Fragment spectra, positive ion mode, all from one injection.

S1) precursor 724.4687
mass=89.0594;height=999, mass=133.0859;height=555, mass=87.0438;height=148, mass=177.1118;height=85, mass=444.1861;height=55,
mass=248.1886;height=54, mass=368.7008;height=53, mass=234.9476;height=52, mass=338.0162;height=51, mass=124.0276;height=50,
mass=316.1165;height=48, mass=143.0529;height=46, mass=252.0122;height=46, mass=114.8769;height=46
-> Tentative composition C32H70NO16+. Elutes at 7.8 min.
Fragment ions: m/z 87.0438 C4H7O2+ | m/z 89.0594 C4H9O2+ | m/z 133.0859 C6H13O3+ | m/z 177.1118 C8H17O4+
Ranked candidates for C32H66O16 [M+NH4]+: OCCOCCOCCOCCOCCOCCOCCOCCCCOCCOCCOCCOCCOCCOCCOCCO (in silico) 0.11 | CCOCCOCCOCCOCCOCCOCCOCCOCCOCCOCCOCCOCCOCCOCCOCCO 0.04 | not listed 0.85

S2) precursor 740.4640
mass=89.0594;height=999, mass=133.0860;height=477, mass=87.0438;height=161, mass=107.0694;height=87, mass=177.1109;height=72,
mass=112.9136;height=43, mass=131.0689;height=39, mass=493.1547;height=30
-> [M+NH4]+ of C32H66O17, probably HO-PEG16-OH, OCCOCCOCCOCCOCCOCCOCCOCCOCCOCCOCCOCCOCCOCCOCCOCCO. Likely class: Organooxygen compounds. Elutes at 8.0 min.
Fragment ions: m/z 87.0438 C4H7O2+ | m/z 89.0594 C4H9O2+ from *CCOCCO | m/z 107.0694 C4H11O3+ from *OCCOCCO | m/z 133.0860 C6H13O3+ from *CCOCCOCCO | m/z 177.1109 C8H17O4+ from *CCOCCOCCOCCO
Ranked candidates for C32H66O17 [M+NH4]+: HO-PEG16-OH, OCCOCCOCCOCCOCCOCCOCCOCCOCCOCCOCCOCCOCCOCCOCCOCCO 0.83 | not listed 0.17

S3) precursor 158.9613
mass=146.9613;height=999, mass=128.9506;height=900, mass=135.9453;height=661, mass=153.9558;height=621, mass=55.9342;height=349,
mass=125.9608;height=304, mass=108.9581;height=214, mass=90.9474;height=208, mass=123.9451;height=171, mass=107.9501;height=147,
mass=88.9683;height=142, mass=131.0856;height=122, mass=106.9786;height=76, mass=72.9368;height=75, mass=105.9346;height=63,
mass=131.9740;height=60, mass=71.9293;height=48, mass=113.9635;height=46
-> Reads as inorganic or metal-containing ion. Elutes at 7.8 min.

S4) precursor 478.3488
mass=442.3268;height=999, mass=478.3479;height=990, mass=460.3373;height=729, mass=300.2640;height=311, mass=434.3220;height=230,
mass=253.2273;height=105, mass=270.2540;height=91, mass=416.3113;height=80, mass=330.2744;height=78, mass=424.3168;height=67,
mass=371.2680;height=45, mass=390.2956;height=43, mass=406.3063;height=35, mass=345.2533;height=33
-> Losses from the precursor: H2O to 460.3373, 2 H2O to 442.3268. Ranked ion formulas (unconfirmed): C23H48N3O7+ (score 0.34, explains 84%). Elutes at 8.2 min.

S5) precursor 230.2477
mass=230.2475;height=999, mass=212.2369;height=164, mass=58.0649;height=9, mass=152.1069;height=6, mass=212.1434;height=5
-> C14H32NO+; most likely C14H31NO as [M+H]+. No structure assigned. Elutes at 7.8 min.
Fragment ions: m/z 58.0649 C3H8N+ | m/z 212.2369 C14H30N+ (H2O lost) | m/z 230.2475 precursor
Ranked candidates for C14H31NO [M+H]+: 12-(dimethylamino)dodecan-6-ol, CCCCCC(O)CCCCCCN(C)C 0.28 | 12-(dimethylamino)dodecan-2-ol, CC(O)CCCCCCCCCCN(C)C 0.08 | 1-(dimethylamino)dodecan-2-ol, CCCCCCCCCCC(O)CN(C)C 0.06 | CCCCCCCC(O)C(CC)CN(C)C (in silico) 0.03 | not listed 0.55

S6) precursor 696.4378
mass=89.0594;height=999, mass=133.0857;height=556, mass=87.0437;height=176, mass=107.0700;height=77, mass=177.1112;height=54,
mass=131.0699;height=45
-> [M+NH4]+ of C30H62O16, probably HO-PEG15-OH, OCCOCCOCCOCCOCCOCCOCCOCCOCCOCCOCCOCCOCCOCCOCCO. Likely class: Organooxygen compounds. Elutes at 7.7 min.
Fragment ions: m/z 87.0437 C4H7O2+ | m/z 89.0594 C4H9O2+ from *CCOCCO | m/z 107.0700 C4H11O3+ from *OCCOCCO | m/z 131.0699 C6H11O3+ | m/z 133.0857 C6H13O3+ from *CCOCCOCCO | m/z 177.1112 C8H17O4+ from *CCOCCOCCOCCO
Ranked candidates for C30H62O16 [M+NH4]+: HO-PEG15-OH, OCCOCCOCCOCCOCCOCCOCCOCCOCCOCCOCCOCCOCCOCCOCCO 0.88 | not listed 0.12

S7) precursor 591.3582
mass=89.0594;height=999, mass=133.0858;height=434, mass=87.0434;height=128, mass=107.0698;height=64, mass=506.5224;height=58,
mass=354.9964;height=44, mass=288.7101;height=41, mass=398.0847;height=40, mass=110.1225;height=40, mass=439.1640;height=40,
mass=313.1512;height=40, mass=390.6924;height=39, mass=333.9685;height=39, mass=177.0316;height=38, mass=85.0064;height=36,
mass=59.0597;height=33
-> Tentatively HO-PEG13-OH, OCCOCCOCCOCCOCCOCCOCCOCCOCCOCCOCCOCCOCCO or a related isomer (C26H54O14, [M+H]+). Another ion of the same compound would help confirm this. Elutes at 7.1 min.
Fragment ions: m/z 87.0434 C4H7O2+ | m/z 89.0594 C4H9O2+ | m/z 107.0698 C4H11O3+ | m/z 133.0858 C6H13O3+

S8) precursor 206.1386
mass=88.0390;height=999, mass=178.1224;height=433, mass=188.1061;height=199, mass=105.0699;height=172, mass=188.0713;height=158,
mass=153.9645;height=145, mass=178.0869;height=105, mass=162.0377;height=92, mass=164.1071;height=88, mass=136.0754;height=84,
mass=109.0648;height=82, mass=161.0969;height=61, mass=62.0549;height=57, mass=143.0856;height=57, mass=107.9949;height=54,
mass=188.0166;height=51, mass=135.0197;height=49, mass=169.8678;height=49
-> C9H20NO4+; most likely C9H19NO4 as [M+H]+. No structure assigned. Likely class: Carboxylic acids and derivatives. Elutes at 7.7 min.
Fragment ions: m/z 88.0390 C3H6NO2+ | m/z 105.0699 C8H9+ | m/z 109.0648 C7H9O+ (C2H11NO3 lost) | m/z 136.0754 C8H10NO+ (CH10O3 lost)

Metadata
Source given for the study: environmental samples
MS platform: Q Exactive
Preparation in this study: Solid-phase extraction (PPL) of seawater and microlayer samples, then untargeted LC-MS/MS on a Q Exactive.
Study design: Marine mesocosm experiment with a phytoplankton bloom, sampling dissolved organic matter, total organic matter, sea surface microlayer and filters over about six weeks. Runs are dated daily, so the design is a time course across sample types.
Sample: setting: seaspray mesocosm; extract: solid-phase extraction (PPL); material: filter
Dataset: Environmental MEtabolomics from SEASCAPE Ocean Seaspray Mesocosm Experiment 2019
